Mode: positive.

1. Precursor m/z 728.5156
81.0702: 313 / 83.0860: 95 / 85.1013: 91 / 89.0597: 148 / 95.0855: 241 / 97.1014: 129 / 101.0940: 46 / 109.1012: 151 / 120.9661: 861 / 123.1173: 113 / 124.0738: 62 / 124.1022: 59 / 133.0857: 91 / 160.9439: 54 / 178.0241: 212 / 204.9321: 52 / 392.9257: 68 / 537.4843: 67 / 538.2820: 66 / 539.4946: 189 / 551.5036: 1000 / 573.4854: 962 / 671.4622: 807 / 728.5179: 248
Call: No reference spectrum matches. No formula scored well. Small ions: 123.1173 C9H15+, 109.1012 C8H13+, 97.1014 C7H13+, 95.0855 C7H11+, 89.0597 C4H9O2+, 85.1013 C6H13+, 83.0860 C6H11+, 81.0702 C6H9+. Retention time: 6.2 min.

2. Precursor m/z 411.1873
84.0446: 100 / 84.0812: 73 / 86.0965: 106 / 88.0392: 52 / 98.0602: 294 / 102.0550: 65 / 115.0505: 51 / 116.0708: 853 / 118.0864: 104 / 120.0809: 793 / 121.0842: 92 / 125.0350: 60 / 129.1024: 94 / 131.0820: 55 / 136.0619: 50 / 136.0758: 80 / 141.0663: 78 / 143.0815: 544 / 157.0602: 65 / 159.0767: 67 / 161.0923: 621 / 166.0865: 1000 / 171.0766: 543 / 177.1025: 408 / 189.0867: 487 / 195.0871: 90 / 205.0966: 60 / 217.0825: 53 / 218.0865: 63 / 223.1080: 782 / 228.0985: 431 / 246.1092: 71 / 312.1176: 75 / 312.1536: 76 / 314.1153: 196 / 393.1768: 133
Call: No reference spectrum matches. Ranked ion formulas (unconfirmed): C18H27N4O7+ (score 0.56, explains 96%). If right, neutral C18H26N4O7, [M+H]+. Assuming C18H27N4O7+: fragments: 393.1768 C18H25N4O6+, 246.1092 C9H16N3O5+, 228.0985 C9H14N3O4+, 223.1080 C11H15N2O3+, 217.0825 C8H13N2O5+, 205.0966 C11H13N2O2+, 189.0867 C7H13N2O4+, 177.1025 C10H13N2O+, 171.0766 C7H11N2O3+, 166.0865 C9H12NO2+, 161.0923 C6H13N2O3+, 159.0767 C6H11N2O3+, 157.0602 C6H9N2O3+, 143.0815 C6H11N2O2+, 141.0663 C6H9N2O2+, 136.0758 C8H10NO+, 131.0820 C5H11N2O2+, 129.1024 C6H13N2O+, 125.0350 C5H5N2O2+, 120.0809 C8H10N+, 118.0864 C5H12NO2+, 116.0708 C5H10NO2+, 115.0505 C4H7N2O2+, 102.0550 C4H8NO2+, 98.0602 C5H8NO+, 88.0392 C3H6NO2+, 86.0965 C5H12N+, 84.0812 C5H10N+, 84.0446 C4H6NO+. Mass differences fit H2O to 393.1768. Retention time: 1.7 min.

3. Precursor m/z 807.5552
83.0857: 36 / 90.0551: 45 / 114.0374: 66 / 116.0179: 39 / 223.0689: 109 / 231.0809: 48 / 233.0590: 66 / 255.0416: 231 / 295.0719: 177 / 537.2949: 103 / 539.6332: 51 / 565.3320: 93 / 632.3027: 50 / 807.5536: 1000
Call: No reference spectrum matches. No formula scored well. Small ions: 90.0551 C3H8NO2+, 83.0857 C6H11+. Retention time: 6.4 min.

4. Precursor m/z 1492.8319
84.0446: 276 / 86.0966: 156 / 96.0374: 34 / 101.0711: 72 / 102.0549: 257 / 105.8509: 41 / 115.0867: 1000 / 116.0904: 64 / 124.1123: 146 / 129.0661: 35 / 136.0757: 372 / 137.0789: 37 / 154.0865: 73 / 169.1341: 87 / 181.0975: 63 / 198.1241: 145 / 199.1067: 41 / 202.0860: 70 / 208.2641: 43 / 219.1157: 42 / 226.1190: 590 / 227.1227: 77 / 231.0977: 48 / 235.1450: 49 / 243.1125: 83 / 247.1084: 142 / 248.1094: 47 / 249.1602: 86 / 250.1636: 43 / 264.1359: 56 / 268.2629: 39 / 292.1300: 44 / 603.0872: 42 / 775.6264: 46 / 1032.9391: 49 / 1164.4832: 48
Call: [M+H]+ of C74H114N12O20; a weak lead is CCCCCCCCCCCCCCCC(O)CC(=O)NC(CCC(=O)O)C(=O)NC(CCCN)C(=O)NC1Cc2ccc(cc2)OC(=O)C(C(C)CC)NC(=O)C(Cc2ccc(O)cc2)NC(=O)C(CCC(N)=O)NC(=O)C2CCCN2C(=O)C(C)NC(=O)C(CCC(=O)O)NC(=O)C(C(C)O)NC1=O or something close to it. Class: Peptidomimetics. The selected precursor is its M+1 isotope peak. Retention time: 5.2 min.

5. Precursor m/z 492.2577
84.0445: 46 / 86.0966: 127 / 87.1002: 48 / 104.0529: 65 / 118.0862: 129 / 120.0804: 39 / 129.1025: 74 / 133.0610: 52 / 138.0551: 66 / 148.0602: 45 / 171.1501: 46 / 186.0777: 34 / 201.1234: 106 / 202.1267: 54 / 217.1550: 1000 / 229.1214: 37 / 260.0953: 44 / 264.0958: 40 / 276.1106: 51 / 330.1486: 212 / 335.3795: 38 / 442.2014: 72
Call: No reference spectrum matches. No formula scored well. Small ions: 138.0551 C7H8NO2+, 129.1025 C6H13N2O+, 118.0862 C5H12NO2+, 86.0966 C5H12N+. Retention time: 0.6 min.

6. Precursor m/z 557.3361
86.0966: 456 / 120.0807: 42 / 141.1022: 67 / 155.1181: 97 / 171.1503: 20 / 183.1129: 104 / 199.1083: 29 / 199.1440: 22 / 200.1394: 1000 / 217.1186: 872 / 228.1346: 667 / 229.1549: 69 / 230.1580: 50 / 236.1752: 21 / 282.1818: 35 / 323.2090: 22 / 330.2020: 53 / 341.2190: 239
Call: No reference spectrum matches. No formula scored well. Small ions: 155.1181 C8H15N2O+, 141.1022 C7H13N2O+, 86.0966 C5H12N+. Commonly read as 86.0966 (leucine or isoleucine immonium), though other structures fit. Retention time: 2.3 min.

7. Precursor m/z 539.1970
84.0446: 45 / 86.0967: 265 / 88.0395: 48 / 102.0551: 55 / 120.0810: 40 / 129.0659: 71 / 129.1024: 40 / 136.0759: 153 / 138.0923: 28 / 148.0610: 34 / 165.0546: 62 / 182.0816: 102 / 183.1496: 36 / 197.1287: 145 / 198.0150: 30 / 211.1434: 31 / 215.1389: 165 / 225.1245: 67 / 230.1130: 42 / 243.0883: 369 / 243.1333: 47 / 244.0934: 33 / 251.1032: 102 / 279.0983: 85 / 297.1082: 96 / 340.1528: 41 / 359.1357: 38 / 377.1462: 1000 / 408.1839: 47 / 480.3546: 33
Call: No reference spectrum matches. No formula scored well. Small ions: 136.0759 C8H10NO+, 129.0659 C5H9N2O2+, 102.0551 C4H8NO2+, 86.0967 C5H12N+. Commonly read as 136.0759 (tyrosine immonium), 86.0967 (leucine or isoleucine immonium), though other structures fit. Retention time: 2.0 min.

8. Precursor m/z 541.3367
84.0446: 202 [C4H6NO+] / 86.0965: 331 [C5H12N+] / 101.0711: 752 [C4H9N2O+] / 116.0706: 200 [C5H10NO2+] / 120.0809: 272 [C8H10N+] / 120.9031: 42 / 129.0659: 35 / 148.0609: 48 / 155.9668: 45 / 157.1336: 554 [C8H17N2O+] / 177.1009: 43 / 185.1287: 387 [C9H17N2O2+] / 196.1443: 81 [C10H18N3O+] / 197.1283: 71 [C10H17N2O2+] / 214.1550: 138 [C10H20N3O2+] / 224.1395: 62 [C11H18N3O2+] / 225.1241: 54 [C11H17N2O3+] / 229.1548: 88 [C11H21N2O3+] / 242.1499: 112 [C11H20N3O3+] / 247.1296: 80 / 263.1407: 118 / 267.1494: 116 [C17H19N2O+] / 295.1444: 98 [C18H19N2O2+] / 295.1760: 46 / 313.1871: 1000 [C14H25N4O4+] / 393.7596: 43 / 426.2715: 183 [C20H36N5O5+]
Call: Ion formula probably C25H45N6O7+. A better scan would help confirm this. Retention time: 2.6 min.

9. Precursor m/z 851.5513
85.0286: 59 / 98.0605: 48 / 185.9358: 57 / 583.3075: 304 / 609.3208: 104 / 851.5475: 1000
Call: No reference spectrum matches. No formula scored well. Small ions: 98.0605 C5H8NO+, 85.0286 C4H5O2+. Retention time: 6.7 min.

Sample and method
Sample origin: Bacillus subtilis
Acquired on: Q Exactive
Preparation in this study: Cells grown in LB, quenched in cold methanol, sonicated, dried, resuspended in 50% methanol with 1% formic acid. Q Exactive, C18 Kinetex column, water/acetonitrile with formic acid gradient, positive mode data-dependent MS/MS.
Dataset: Bacillus-Fungus interaction IV
Keywords: metabolomics, microbial ecology, chemical ecology
Repository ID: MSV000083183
